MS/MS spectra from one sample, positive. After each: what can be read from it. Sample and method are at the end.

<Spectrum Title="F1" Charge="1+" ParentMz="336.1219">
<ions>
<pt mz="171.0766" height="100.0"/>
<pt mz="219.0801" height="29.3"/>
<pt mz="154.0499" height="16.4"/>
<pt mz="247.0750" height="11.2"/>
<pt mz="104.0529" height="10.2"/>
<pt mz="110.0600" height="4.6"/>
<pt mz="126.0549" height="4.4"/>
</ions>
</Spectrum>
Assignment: Ion C12H22N3O6S+, likely [M+H]+ of C12H21N3O6S; structure open. Observed at 31 s.
Ranked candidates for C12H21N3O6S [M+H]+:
- 0.34 Met-Asp-Ala, CSCCC(N)C(=O)NC(CC(=O)O)C(=O)NC(C)C(=O)O
- 0.12 Asp-Met-Ala, CSCCC(NC(=O)C(N)CC(=O)O)C(=O)NC(C)C(=O)O
- 0.10 Ala-Met-Asp, CSCCC(NC(=O)C(C)N)C(=O)NC(CC(=O)O)C(=O)O
- 0.44 none of these

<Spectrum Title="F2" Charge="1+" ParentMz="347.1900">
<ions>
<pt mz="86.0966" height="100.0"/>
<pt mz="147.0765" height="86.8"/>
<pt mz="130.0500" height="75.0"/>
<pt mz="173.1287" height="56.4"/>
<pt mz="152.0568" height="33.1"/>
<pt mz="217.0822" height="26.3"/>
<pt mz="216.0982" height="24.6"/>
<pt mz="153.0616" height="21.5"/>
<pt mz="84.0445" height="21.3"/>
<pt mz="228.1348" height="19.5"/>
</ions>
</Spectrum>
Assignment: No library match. No formula scored well. Low-mass fragments fit 147.0765 C5H11N2O3+, 130.0500 C5H8NO3+, 86.0966 C5H12N+. Observed at 32 s.

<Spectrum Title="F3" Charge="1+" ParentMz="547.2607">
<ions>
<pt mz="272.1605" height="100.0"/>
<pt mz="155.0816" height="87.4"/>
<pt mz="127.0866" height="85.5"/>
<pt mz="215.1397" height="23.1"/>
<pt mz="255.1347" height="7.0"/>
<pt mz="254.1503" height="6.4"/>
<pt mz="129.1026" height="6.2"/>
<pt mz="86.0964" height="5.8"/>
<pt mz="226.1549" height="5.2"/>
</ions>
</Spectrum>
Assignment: Best ion formula, uncertain: C23H39N4O11+. Observed at 34 s.
Ranked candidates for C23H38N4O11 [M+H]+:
- 0.11 CC(C)C(N)C(=O)NCC(=O)N1CCCC1C(=O)NC(C(=O)OC1OC(C(=O)O)C(O)C(O)C1O)C(C)C (in silico)
- 0.89 none of these

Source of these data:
Organisms in the study include: Pseudomonas, Bacillus
Mass spectrometer: Q Exactive
Medium: LB
Time: 96 hours
Project: Pseud Bac timecourse
Repository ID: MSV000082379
